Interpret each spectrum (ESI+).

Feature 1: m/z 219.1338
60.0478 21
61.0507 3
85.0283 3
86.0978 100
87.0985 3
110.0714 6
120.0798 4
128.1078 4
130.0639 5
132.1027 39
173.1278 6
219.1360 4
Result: Low-mass fragments fit 132.1027 C6H14NO2+, 110.0714 C5H8N3+. Elutes at 35 s.

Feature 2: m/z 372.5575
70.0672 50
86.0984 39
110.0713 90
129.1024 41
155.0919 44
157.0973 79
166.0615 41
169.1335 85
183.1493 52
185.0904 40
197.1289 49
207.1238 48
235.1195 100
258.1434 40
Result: Low-mass fragments fit 129.1024 C6H13N2O+, 110.0713 C5H8N3+. Possible markers: 110.0713 (histidine immonium). Elutes at 212 s.

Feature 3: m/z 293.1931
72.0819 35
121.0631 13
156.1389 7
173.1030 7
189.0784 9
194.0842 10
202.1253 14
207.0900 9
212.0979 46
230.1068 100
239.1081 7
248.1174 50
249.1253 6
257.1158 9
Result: Low-mass fragments fit 173.1030 C6H13N4O2+. Elutes at 244 s.

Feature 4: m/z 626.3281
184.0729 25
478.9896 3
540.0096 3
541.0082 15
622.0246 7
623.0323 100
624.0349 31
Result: Tentative composition C31H44N7O7+. Much of the strong signal is not assigned to this ion. Elutes at 267 s.

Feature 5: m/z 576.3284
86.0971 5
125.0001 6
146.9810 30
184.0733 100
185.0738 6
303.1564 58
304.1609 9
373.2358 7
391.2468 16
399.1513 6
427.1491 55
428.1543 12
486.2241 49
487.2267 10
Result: C28H51NO9P+; most likely C28H50NO9P as [M+H]+. No structure assigned. Likely class: Glycerophospholipids. A better scan would help confirm this. Elutes at 348 s.
Annotated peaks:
  373.2358 C16H38O7P+
  303.1564 C11H28O7P+
  146.9810 C3HNO6+•
  125.0001 C2H6O4P+
  86.0971 C5H12N+

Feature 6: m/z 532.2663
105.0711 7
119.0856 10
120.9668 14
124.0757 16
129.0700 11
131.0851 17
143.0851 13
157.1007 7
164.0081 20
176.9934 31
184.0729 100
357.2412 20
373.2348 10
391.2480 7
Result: Low-mass fragments fit 131.0851 C10H11+, 129.0700 C10H9+, 119.0856 C9H11+. Elutes at 356 s.

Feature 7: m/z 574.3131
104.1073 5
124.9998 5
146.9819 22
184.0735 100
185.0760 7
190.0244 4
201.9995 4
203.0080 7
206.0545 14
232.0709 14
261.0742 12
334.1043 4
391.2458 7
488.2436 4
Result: Tentative composition C26H50NNaO9P+. Likely class: Glycerophospholipids. Another ion of the same compound would help confirm this. Elutes at 358 s.
Annotated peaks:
  391.2458 C21H36NaO5+
  232.0709 C7H16NNaO4P+
  203.0080 C5H9NaO5P+
  190.0244 C4H10NNaO4P+
  146.9819 C2H5NaO4P+
  104.1073 C5H14NO+

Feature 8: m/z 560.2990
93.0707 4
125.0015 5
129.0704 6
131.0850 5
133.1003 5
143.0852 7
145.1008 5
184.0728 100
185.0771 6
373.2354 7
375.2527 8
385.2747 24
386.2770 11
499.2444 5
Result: Low-mass fragments fit 145.1008 C11H13+, 143.0852 C11H11+, 129.0704 C10H9+. Elutes at 360 s.

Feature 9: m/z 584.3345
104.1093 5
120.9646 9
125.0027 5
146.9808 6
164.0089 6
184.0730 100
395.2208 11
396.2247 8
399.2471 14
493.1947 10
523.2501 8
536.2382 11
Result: Tentative composition C30H51NO8P+. Likely class: Glycerophospholipids. Elutes at 360 s.
Annotated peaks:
  395.2208 C18H36O7P+

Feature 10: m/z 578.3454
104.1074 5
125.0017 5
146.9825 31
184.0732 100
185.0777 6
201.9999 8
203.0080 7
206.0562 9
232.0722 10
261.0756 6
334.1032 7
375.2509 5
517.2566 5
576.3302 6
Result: C28H53NO9P+; most likely C28H52NO9P as [M+H]+. No structure assigned. Likely class: Glycerophospholipids. Elutes at 365 s.
Annotated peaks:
  261.0756 C14H13O5+
  104.1074 C5H14NO+

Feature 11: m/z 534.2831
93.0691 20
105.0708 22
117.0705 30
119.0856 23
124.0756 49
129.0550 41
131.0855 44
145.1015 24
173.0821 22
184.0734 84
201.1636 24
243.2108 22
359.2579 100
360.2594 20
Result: Low-mass fragments fit 145.1015 C11H13+, 131.0855 C10H11+, 129.0550 C6H9O3+, 119.0856 C9H11+, 117.0705 C9H9+, 105.0708 C8H9+. Elutes at 373 s.

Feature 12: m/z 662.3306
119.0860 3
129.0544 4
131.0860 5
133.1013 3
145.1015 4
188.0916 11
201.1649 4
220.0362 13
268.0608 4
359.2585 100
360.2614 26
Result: C31H53NO12P+; most likely C31H52NO12P as [M+H]+. No structure assigned. Likely class: Glycerophospholipids. Elutes at 376 s.
Annotated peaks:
  359.2585 C23H35O3+
  220.0362 C11H8O5+•
  201.1649 C15H21+
  188.0916 C8H14NO4+
  131.0860 C10H11+
Chance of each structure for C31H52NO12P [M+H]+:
  CCC=CCC=CCC=CCC=CCC=CCCCC(=O)OC(CO)COP(=O)(O)OCCNCC1(O)OCC(O)C(O)C1O (in silico) (18%)
  CCC=CCC=CCC=CCC=CCC=CCCCC(=O)OCC(O)COP(=O)(O)OCCNCC1(O)OCC(O)C(O)C1O (in silico) (5%)
  something else (77%)

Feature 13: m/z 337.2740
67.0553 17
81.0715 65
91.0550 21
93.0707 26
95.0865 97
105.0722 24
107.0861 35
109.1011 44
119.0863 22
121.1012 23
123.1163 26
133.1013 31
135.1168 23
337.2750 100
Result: C21H37O3+; most likely C21H38O4 as [M+H-H2O]+. No structure assigned. Elutes at 400 s.
Annotated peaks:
  337.2750 C21H37O3+ (precursor)
  135.1168 C10H15+
  133.1013 C10H13+
  123.1163 C9H15+
  121.1012 C9H13+
  119.0863 C9H11+
  109.1011 C8H13+
  107.0861 C8H11+
  95.0865 C7H11+
  93.0707 C7H9+
  91.0550 C7H7+
  67.0553 C5H7+

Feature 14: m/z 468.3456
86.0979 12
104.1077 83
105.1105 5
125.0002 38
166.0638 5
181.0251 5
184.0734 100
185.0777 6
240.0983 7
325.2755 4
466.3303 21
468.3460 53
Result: A weak lead: LPC O-15:0, C23H50NO6P, [M+H]+. Elutes at 412 s.
Annotated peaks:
  468.3460 C23H51NO6P+ (precursor)
  166.0638 C5H13NO3P+
  125.0002 C2H6O4P+
  104.1077 C5H14NO+

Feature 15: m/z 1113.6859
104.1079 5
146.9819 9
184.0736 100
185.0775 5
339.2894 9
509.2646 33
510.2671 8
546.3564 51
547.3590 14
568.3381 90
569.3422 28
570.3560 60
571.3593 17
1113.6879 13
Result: The ion is C56H104N2NaO14P2+. Another ion of the same compound would help confirm this. Much of the strong signal is not assigned to this ion. Elutes at 418 s.

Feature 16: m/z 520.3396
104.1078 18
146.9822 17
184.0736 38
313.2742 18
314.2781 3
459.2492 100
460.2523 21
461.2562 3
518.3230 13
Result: The ion is C26H51NO7P+. Much of the strong signal is not assigned to this ion. Elutes at 421 s.

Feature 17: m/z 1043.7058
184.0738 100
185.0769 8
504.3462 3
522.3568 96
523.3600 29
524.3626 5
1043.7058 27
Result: The ion is C52H105N2O14P2+. Elutes at 426 s.

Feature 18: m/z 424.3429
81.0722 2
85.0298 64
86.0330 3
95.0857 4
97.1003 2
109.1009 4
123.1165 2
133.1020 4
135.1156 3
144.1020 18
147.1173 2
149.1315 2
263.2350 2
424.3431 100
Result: The ion is C25H46NO4+. Elutes at 434 s.

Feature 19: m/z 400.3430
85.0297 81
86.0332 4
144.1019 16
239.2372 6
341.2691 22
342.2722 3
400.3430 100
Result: The ion is C23H46NO4+. Elutes at 445 s.

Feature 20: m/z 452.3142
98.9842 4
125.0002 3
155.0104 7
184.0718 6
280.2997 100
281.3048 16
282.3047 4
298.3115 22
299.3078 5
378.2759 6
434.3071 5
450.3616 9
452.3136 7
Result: Probably LPE O-17:1, C22H46NO6P, as [M+H]+. Elutes at 451 s.
Annotated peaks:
  452.3136 C22H47NO6P+ (precursor)
  378.2759 C19H41NO4P+ loss of C3H6O2
  298.3115 C19H40NO+
  280.2997 C19H38N+
  155.0104 C3H8O5P+
  98.9842 H4O4P+

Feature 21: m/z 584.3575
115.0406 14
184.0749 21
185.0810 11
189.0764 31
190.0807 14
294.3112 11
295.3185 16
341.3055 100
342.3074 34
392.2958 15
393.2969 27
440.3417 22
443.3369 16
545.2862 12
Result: Precursor loses C2H8NO4P to 443.3369. Elutes at 474 s.

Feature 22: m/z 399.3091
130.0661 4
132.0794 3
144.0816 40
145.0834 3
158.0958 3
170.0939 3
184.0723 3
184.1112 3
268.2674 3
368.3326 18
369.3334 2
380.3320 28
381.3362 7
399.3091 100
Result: Low-mass fragments fit 144.0816 C10H10N+, 130.0661 C9H8N+. Elutes at 490 s.

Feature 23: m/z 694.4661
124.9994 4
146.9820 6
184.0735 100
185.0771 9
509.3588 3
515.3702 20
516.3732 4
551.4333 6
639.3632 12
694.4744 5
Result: Probably PC 27:1;O2, C35H68NO10P, as [M+H]+. Elutes at 496 s.
Annotated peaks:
  694.4744 C35H69NO10P+ (precursor)
  551.4333 C33H59O6+
  515.3702 C25H56O8P+
  124.9994 C2H6O4P+

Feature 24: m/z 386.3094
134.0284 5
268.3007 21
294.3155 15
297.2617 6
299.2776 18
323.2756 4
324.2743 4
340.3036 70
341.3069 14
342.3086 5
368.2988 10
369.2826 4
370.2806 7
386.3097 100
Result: Tentative composition C22H44NO2S+. Elutes at 501 s.
Annotated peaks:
  386.3097 C22H44NO2S+ (precursor)
  369.2826 C22H41O2S+ loss of NH3
  368.2988 C22H42NOS+ loss of H2O
  340.3036 C21H42NS+ loss of CH2O2
  299.2776 C19H39S+ loss of C3H5NO2
  297.2617 C19H37S+ loss of C3H7NO2
  294.3155 C20H40N+ loss of C2H4O2S
  268.3007 C18H38N+

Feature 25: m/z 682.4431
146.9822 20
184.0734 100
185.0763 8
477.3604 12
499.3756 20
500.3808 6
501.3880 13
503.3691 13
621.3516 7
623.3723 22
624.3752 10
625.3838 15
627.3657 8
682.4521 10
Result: Tentative composition C37H65NO8P+. Elutes at 503 s.
Annotated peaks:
  682.4521 C37H65NO8P+ (precursor)
  623.3723 C34H56O8P+ loss of C3H9N
  499.3756 C25H56O7P+
  477.3604 C29H49O5+

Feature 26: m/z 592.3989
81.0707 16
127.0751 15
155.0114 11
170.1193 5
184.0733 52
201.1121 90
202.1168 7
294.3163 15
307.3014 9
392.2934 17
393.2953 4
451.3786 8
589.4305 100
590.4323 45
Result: The ion is C30H59NO8P+. Likely class: Glycerophospholipids. Elutes at 505 s.
Annotated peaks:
  451.3786 C28H51O4+
  392.2934 C20H43NO4P+
  307.3014 C21H39O+
  294.3163 C20H40N+
  201.1121 C10H17O4+
  155.0114 C3H8O5P+
  127.0751 C7H11O2+
  81.0707 C6H9+

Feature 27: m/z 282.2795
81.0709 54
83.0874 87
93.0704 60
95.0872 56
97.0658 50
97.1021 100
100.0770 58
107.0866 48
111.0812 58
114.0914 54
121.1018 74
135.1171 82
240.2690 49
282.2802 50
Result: A weak lead: FA 18:1 amide, C18H35NO, [M+H]+. Elutes at 508 s.
Annotated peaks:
  282.2802 C18H36NO+ (precursor)
  240.2690 C16H34N+ loss of C2H2O
  135.1171 C10H15+
  121.1018 C9H13+
  114.0914 C6H12NO+
  111.0812 C7H11O+
  107.0866 C8H11+
  97.1021 C7H13+
  97.0658 C6H9O+
  93.0704 C7H9+
  81.0709 C6H9+

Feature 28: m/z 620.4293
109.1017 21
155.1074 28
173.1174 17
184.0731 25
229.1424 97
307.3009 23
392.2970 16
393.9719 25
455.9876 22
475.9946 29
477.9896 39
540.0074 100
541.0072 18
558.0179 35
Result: Low-mass fragments fit 155.1074 C9H15O2+, 109.1017 C8H13+. Elutes at 527 s.

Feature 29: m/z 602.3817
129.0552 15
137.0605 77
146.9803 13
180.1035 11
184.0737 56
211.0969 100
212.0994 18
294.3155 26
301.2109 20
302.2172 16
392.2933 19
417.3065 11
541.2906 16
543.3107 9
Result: Low-mass fragments fit 137.0605 C8H9O2+, 129.0552 C6H9O3+. Elutes at 532 s.

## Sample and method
Source given for the study: food metagenome
Mass spectrometer: maXis
Method: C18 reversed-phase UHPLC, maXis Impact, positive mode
Extract: ethanol
Material: beef
Title: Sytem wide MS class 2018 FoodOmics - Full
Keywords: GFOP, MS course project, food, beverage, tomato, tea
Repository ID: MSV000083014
